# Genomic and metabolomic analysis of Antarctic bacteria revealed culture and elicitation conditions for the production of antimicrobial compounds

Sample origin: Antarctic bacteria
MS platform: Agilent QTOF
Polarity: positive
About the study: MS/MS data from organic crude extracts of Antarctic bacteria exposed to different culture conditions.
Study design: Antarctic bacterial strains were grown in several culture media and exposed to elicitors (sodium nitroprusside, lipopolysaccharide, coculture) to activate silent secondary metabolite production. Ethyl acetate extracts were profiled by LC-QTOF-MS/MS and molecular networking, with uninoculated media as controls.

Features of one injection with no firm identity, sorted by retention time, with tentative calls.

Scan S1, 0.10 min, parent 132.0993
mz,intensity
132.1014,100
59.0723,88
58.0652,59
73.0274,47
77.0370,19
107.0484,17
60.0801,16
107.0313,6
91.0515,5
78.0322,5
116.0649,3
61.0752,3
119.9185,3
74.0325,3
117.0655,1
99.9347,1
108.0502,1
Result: Fragments with one fitting formula: 73.0274 C3H5O2+, 60.0801 C3H10N+, 58.0652 C3H8N+.

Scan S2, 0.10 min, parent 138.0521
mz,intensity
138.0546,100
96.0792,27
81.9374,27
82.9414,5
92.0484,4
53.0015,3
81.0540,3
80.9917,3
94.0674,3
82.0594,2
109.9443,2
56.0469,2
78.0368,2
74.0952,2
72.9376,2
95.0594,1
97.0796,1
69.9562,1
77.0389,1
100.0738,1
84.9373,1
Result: Ion formula probably C7H8NO2+.

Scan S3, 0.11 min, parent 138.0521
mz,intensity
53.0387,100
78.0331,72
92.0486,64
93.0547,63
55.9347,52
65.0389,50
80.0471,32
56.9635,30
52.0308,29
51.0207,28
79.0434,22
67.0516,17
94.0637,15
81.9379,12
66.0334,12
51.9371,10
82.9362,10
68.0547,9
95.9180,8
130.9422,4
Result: Fragments with one fitting formula: 53.0387 C4H5+.

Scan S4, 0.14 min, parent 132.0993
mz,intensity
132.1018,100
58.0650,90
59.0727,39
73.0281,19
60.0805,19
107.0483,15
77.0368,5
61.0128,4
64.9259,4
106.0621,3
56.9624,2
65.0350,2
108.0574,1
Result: Fragments with one fitting formula: 60.0805 C3H10N+, 58.0650 C3H8N+.

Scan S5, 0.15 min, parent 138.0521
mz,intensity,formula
65.0376,100,
55.9358,63,
79.0401,62,
53.0386,41,C4H5+ (CH4NNaO2 lost)
93.0557,39,
66.0352,33,C4H4N+ (CH5NaO2 lost)
92.0486,30,
78.0329,25,C5H4N+ (H5NaO2 lost)
81.9373,25,
52.0300,24,
51.0231,20,C4H3+ (CH6NNaO2 lost)
66.0426,20,
67.0556,18,C5H7+ (H2NNaO2 lost)
55.9225,14,
77.0359,12,
67.0402,12,
94.0651,10,
80.0474,10,C3H7NNa+ (C2H2O2 lost)
57.9327,10,
78.9966,8,
54.0397,5,
138.0500,4,
77.0237,3,
Result: Ion formula probably C5H9NNaO2+. A better scan would help confirm this.

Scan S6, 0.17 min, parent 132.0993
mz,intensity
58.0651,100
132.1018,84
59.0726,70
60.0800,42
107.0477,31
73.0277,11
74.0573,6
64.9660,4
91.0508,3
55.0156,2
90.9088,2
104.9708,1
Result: Fragments with one fitting formula: 73.0277 C3H5O2+, 60.0800 C3H10N+, 58.0651 C3H8N+.

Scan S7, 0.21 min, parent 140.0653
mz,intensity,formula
96.0774,100,C4H11NNa+ (CO2 lost)
81.0547,35,
96.9247,20,
83.9374,13,
140.0681,13,C5H11NNaO2+ (precursor)
97.0830,10,
57.0525,10,
82.0654,9,C5H8N+ (H3NaO2 lost)
83.0335,8,
58.0658,7,C3H8N+ (C2H3NaO2 lost)
58.9301,7,
97.9230,6,
67.9322,6,
85.0745,4,
71.0887,3,
Result: Ion formula probably C5H11NNaO2+.

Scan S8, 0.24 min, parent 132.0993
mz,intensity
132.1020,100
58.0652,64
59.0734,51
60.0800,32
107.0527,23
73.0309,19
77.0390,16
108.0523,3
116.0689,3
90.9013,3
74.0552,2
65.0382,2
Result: Fragments with one fitting formula: 60.0800 C3H10N+, 58.0652 C3H8N+.

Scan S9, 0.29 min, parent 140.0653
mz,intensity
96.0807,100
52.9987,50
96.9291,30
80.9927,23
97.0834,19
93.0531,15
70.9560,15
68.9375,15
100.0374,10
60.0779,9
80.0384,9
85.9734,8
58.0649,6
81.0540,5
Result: Losses from the precursor: C3H9N to 80.9927. Fragments with one fitting formula: 93.0531 C3H9O3+.

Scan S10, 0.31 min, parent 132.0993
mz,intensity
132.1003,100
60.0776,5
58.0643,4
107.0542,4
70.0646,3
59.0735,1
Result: Fragments with one fitting formula: 58.0643 C3H8N+.

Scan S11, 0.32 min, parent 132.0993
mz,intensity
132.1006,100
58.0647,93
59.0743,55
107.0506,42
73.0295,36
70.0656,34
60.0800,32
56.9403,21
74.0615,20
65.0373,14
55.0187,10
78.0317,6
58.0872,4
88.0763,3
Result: Fragments with one fitting formula: 60.0800 C3H10N+, 58.0647 C3H8N+.

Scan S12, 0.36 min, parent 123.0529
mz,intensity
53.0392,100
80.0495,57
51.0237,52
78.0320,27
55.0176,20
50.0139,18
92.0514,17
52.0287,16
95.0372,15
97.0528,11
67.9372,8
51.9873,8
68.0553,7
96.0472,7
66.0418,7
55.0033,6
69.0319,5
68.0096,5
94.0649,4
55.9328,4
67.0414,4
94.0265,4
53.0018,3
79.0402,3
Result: Losses from the precursor: CH3NO to 78.0320. Fragments with one fitting formula: 55.0176 C3H3O+, 53.0392 C4H5+.

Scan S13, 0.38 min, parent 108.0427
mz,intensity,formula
53.0379,100,C4H5+ (C2HNO lost)
55.0172,39,C3H3O+ (C3H3N lost)
80.0489,36,C5H6N+ (CO lost)
67.0405,28,
82.0643,23,
108.0440,20,C6H6NO+ (precursor)
68.0126,16,C3H2NO+ (C3H4 lost)
94.0272,15,C5H4NO+ (CH2 lost)
55.0525,13,
81.0325,12,C5H5O+ (HCN lost)
65.0371,12,C5H5+ (HNCO lost)
54.0412,11,
69.0314,10,
52.0157,9,
66.0334,8,C4H4N+ (C2H2O lost)
67.0166,6,C4H3O+ (C2H3N lost)
56.0177,6,
81.0565,6,
68.0245,5,
68.0480,5,
51.0207,4,
79.0170,4,
69.0136,3,
95.0123,3,
50.0153,3,
93.0571,2,
92.0467,2,
90.0332,2,
Result: Ion C6H6NO+, likely [M+H]+ of C6H5NO; structure open.
Ranked candidates for C6H5NO [M+H]+: Pyridine-3-carbaldehyde, O=Cc1cccnc1 (11%); something else (89%)

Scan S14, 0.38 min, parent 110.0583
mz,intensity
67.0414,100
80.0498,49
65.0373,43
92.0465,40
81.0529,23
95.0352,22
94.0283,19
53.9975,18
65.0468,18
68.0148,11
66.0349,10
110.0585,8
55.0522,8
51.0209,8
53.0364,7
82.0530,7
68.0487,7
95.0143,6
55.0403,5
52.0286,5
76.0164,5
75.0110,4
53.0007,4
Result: Losses from the precursor: CH3NO to 65.0373. Fragments with one fitting formula: 66.0349 C4H4N+.

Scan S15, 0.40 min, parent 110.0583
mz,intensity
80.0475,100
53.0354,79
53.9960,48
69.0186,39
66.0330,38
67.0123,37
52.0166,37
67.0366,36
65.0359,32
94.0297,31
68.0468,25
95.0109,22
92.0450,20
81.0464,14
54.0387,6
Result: Losses from the precursor: CH2O to 80.0475, CH3NO to 65.0359, C4H8 to 53.9960. Fragments with one fitting formula: 52.0166 C3H2N+.

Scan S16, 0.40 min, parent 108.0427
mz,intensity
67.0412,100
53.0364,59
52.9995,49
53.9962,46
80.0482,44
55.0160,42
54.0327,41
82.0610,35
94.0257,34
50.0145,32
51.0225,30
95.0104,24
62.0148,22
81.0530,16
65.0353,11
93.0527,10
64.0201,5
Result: Losses from the precursor: CO to 80.0482. Fragments with one fitting formula: 54.0327 C3H4N+.

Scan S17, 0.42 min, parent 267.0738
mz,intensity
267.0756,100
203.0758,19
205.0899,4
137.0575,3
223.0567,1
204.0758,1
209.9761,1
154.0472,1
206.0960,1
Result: Ion formula probably C10H16N2NaO3S+. A better scan would help confirm this.

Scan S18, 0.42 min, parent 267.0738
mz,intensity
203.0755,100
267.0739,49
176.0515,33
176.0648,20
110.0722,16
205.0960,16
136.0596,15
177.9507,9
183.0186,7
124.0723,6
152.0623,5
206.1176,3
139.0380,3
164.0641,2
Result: Ion formula probably C10H16N2NaO3S+. A better scan would help confirm this.

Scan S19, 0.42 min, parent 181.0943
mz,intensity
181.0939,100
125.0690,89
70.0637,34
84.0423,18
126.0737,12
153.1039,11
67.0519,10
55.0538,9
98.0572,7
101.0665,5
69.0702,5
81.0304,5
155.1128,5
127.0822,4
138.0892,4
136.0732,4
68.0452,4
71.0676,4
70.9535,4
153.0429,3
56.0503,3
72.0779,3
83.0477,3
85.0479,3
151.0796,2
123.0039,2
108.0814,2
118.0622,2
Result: Fragments with one fitting formula: 70.0637 C4H8N+, 69.0702 C5H9+, 55.0538 C4H7+.
